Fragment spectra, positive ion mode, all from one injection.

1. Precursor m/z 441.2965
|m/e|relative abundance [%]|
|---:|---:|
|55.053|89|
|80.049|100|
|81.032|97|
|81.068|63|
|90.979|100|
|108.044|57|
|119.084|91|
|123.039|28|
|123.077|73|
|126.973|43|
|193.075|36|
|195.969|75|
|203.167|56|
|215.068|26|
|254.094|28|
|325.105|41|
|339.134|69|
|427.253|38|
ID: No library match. Formula: undetermined. By mass alone: 80.049 C5H6N+. RT 18.8 min.

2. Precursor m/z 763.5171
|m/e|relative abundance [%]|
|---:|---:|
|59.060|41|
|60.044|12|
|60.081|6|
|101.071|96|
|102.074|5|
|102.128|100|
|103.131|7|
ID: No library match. Formula: undetermined. By mass alone: 102.128 C6H16N+, 101.071 C4H9N2O+, 60.081 C3H10N+, 60.044 C2H6NO+, 59.060 C2H7N2+. RT 18.3 min.

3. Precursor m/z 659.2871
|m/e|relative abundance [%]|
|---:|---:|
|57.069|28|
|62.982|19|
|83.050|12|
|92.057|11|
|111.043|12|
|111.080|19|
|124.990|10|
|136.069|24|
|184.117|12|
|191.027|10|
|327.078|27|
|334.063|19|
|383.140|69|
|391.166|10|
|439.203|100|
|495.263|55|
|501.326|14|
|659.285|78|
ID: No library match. Formula: undetermined. By mass alone: 111.080 C7H11O+, 57.069 C4H9+. RT 15.7 min.

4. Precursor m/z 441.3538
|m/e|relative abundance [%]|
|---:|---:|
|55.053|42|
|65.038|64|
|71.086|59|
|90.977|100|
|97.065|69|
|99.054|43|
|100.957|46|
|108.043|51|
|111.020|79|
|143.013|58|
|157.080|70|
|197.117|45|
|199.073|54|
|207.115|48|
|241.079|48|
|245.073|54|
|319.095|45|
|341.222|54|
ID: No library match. Formula: undetermined. By mass alone: 99.054 C4H7N2O+, 97.065 C6H9O+, 65.038 C5H5+. RT 17.1 min.

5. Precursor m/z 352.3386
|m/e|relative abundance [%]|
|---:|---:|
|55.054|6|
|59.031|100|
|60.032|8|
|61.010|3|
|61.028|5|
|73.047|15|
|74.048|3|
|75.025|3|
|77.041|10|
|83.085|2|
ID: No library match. Formula: undetermined. By mass alone: 61.028 C2H5O2+, 55.054 C4H7+. RT 18.2 min.

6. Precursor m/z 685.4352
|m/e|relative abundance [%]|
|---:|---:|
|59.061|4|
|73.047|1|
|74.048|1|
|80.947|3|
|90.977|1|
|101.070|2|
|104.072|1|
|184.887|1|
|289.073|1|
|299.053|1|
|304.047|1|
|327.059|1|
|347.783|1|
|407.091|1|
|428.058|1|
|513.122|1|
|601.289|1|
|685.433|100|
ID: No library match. Formula: undetermined. By mass alone: 101.070 C4H9N2O+, 59.061 C2H7N2+. RT 18.1 min.

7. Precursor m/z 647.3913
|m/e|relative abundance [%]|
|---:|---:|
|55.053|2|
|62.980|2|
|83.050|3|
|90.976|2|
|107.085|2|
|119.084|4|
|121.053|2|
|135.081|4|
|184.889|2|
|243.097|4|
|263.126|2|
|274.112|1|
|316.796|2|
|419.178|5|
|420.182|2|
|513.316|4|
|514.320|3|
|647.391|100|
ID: Ion formula probably C38H56NaO7+. RT 18.5 min.

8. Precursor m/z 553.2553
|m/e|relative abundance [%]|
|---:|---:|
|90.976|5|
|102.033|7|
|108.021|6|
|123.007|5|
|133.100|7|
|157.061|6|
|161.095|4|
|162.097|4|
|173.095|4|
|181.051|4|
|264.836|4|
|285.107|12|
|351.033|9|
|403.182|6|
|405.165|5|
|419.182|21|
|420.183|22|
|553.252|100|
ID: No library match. Formula: undetermined. By mass alone: 133.100 C10H13+, 102.033 C7H4N+. RT 15.4 min.

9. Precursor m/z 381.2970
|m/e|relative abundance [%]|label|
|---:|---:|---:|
|55.054|39|C4H7+|
|57.069|100|C4H9+|
|65.036|13||
|67.040|21||
|67.054|28|C5H7+|
|69.070|27|C5H9+|
|71.085|17|C5H11+|
|79.054|14|C6H7+|
|91.054|25|C7H7+|
|93.071|11|C7H9+|
|128.011|11||
|134.073|11||
|157.076|12||
|177.090|45||
|265.154|12||
|311.201|17||
|341.303|12|C21H41O3+ (loss of HNaO)|
|367.202|11||
ID: Ion formula probably C21H42NaO4+. This spectrum alone may not be enough to confirm it. Estimated probability 0.57. RT 16.5 min.

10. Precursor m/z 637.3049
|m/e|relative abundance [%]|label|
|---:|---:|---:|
|57.070|97|C4H9+|
|58.073|4||
|83.049|41|C5H7O+|
|91.054|7|C7H7+|
|141.070|13|C11H9+|
|147.116|43|C11H15+|
|148.120|6||
|151.015|6|C4H8O4P+|
|163.015|17|C5H8O4P+|
|175.015|8|C6H8O4P+|
|227.046|8|C10H12O4P+|
|239.046|14|C11H12O4P+|
|337.023|100|C11H15O8P2+|
|338.026|15||
|393.085|29|C15H23O8P2+|
|394.088|5||
|469.116|11|C21H27O8P2+ (loss of C12H24)|
|525.179|10|C25H35O8P2+ (loss of C8H16)|
ID: Ion formula probably C33H51O8P2+. Estimated probability 0.66. RT 15.6 min.
Structure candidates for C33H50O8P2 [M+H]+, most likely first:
  CC(C)(C)c1ccc(OP2(=O)OCC3(CO2)COP(=O)(Oc2ccc(C(C)(C)C)cc2C(C)(C)C)OC3)c(C(C)(C)C)c1 0.49
  other 0.51

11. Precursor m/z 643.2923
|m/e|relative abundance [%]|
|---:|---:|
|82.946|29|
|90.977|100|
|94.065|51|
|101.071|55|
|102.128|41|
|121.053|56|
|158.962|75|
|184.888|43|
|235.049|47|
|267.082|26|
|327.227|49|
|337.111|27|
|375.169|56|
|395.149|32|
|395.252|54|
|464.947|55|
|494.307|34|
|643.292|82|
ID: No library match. Formula: undetermined. By mass alone: 102.128 C6H16N+, 101.071 C4H9N2O+, 94.065 C6H8N+. RT 18.0 min.

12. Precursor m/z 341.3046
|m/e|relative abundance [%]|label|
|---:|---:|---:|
|55.054|21|C4H7+|
|56.057|3||
|57.033|35|C3H5O+|
|57.069|100|C4H9+|
|58.073|2||
|67.054|15|C5H7+|
|69.070|10|C5H9+|
|71.085|10|C5H11+|
|77.038|2||
|81.070|8|C6H9+|
|83.086|2||
|95.085|6|C7H11+|
ID: Tentatively the lipid MG 18:0 (C21H42O4, [M+H-H2O]+). Estimated probability 0.57. RT 16.3 min.

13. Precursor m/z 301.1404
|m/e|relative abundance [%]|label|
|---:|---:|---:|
|57.033|100|C3H5O+|
|62.930|41||
|65.038|46|C5H5+|
|68.038|56||
|77.043|49||
|79.054|69|C6H7+|
|91.055|19||
|114.983|20||
|117.055|52|C5H9O3+ (loss of C11H13NaO)|
|133.027|10|C8H5O2+ (loss of C8H17NaO2)|
|143.080|29||
|147.090|22||
|163.111|39|C11H15O+ (loss of C5H7NaO3)|
|168.085|27||
|172.086|57|C10H13NaO+•|
|182.109|25|C14H14+•|
|221.800|20||
|258.158|36||
ID: Ion formula probably C16H22NaO4+. Estimated probability 0.58. RT 18.9 min.

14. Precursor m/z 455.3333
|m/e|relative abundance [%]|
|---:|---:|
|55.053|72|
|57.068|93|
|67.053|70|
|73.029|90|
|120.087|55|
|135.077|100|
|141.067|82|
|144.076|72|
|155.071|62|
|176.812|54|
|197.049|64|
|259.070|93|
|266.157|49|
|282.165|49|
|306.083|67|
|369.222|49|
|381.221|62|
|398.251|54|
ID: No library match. Formula: undetermined. By mass alone: 144.076 C5H10N3O2+, 67.053 C5H7+. RT 15.6 min.

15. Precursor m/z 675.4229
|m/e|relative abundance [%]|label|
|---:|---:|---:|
|69.033|2|C4H5O+|
|83.048|1|C5H7O+|
|85.028|1|C4H5O2+|
|107.010|1|C4H4NaO2+|
|107.085|1|C8H11+|
|111.044|1|C6H7O2+|
|119.085|3|C9H11+|
|129.055|1|C6H9O3+|
|135.080|3|C9H11O+|
|257.114|1|C14H18NaO3+|
|263.127|2|C15H19O4+|
|419.181|5|C24H28NaO5+|
|420.185|1||
|541.348|4|C31H50NaO6+ (loss of C9H10O)|
|542.350|1||
|675.422|100|C40H60NaO7+ precursor|
ID: Likely formula C40H60O7 ([M+Na]+, ion C40H60NaO7+). Estimated probability 0.71. RT 19.3 min.
Structure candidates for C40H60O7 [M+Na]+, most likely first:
  CCCCCCCCCCCCCCCC(=O)OCC(O)C1OC(c2ccc(C)c(C)c2)OC2COC(c3ccc(C)c(C)c3)OC21 (in silico) 0.07
  CCCCCCCCCCCCCCCC(=O)OCC(O)C1OC(c2ccc(CC)cc2)OC2COC(c3ccc(CC)cc3)OC21 (in silico) 0.04
  CCCCCCCCCCCCCCCC(=O)OC(CO)C1OC(c2ccc(C)c(C)c2)OC2COC(c3ccc(C)c(C)c3)OC21 (in silico) 0.03
  other 0.86

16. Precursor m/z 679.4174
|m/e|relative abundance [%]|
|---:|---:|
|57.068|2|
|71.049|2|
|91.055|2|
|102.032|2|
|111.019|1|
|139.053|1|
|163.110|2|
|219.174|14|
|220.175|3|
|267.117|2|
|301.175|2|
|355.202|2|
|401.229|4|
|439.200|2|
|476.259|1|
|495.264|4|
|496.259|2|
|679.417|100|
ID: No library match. Formula: undetermined. By mass alone: 71.049 C4H7O+. RT 15.3 min.

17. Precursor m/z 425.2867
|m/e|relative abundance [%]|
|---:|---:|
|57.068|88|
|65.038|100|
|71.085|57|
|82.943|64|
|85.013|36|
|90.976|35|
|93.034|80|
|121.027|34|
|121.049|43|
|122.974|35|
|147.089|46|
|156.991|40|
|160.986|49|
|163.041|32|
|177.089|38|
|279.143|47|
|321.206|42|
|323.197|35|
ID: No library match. Formula: undetermined. By mass alone: 93.034 C6H5O+, 65.038 C5H5+. RT 15.4 min.

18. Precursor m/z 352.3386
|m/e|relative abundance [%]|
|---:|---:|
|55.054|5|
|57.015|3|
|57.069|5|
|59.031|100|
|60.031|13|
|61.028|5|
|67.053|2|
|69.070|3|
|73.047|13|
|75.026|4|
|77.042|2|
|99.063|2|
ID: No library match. Formula: undetermined. By mass alone: 57.069 C4H9+, 55.054 C4H7+. RT 17.5 min.

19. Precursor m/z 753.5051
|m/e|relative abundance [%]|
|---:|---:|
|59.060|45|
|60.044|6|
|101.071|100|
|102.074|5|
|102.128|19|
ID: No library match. Formula candidates: C44H69N2O8+, score 0.16. By mass alone: 102.128 C6H16N+, 101.071 C4H9N2O+, 60.044 C2H6NO+, 59.060 C2H7N2+. RT 19.1 min.

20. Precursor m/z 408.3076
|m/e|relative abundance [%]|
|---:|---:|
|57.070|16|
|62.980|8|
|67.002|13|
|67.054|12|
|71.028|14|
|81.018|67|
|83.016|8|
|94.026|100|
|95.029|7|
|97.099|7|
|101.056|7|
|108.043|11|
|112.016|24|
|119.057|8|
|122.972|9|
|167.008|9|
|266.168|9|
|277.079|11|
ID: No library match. Formula: undetermined. By mass alone: 67.054 C5H7+, 57.070 C4H9+. RT 16.0 min.

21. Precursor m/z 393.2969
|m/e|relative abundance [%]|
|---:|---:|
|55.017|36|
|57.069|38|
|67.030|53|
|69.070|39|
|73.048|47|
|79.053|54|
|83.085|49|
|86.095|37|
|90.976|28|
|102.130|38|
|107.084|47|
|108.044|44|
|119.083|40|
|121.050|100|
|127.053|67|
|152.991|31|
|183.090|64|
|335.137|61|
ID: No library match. Formula: undetermined. By mass alone: 83.085 C6H11+, 69.070 C5H9+, 67.030 C3H3N2+, 55.017 C3H3O+. RT 18.0 min.

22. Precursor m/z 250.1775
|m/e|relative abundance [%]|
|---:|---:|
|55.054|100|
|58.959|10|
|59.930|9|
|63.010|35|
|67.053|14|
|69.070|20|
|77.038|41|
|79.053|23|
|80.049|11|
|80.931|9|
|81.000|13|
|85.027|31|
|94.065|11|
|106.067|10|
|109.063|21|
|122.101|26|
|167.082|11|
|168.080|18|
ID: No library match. Formula: undetermined. By mass alone: 80.049 C5H6N+, 69.070 C5H9+, 55.054 C4H7+. RT 17.9 min.

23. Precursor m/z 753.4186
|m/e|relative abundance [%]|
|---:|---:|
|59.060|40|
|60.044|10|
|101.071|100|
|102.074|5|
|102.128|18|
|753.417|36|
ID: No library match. Formula: undetermined. By mass alone: 102.128 C6H16N+, 101.071 C4H9N2O+, 60.044 C2H6NO+, 59.060 C2H7N2+. RT 19.3 min.

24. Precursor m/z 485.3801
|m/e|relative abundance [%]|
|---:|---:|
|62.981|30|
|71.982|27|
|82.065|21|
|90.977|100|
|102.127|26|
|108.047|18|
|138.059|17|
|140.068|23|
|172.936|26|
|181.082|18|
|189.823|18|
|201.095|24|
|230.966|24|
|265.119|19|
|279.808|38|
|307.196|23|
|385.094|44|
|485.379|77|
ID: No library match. Formula: undetermined. By mass alone: 102.127 C6H16N+, 82.065 C5H8N+. RT 17.1 min.

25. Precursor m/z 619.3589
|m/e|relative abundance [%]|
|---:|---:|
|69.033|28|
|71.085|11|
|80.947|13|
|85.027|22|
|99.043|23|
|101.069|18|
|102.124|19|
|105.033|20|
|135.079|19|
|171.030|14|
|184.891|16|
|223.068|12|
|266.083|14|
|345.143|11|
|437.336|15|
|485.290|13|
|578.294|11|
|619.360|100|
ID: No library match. Formula: undetermined. By mass alone: 71.085 C5H11+. RT 17.5 min.

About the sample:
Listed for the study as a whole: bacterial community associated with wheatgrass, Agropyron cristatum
Acquired on: Agilent iFunnel 6550 Q-ToF LC/MS System
Study design: Time-course study of the metabolic stability of control and wheatgrass-associated mixed microbial cultures.
Run details: material: mixed microbial culture
Project: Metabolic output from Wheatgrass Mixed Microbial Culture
Keywords: stability, MMC
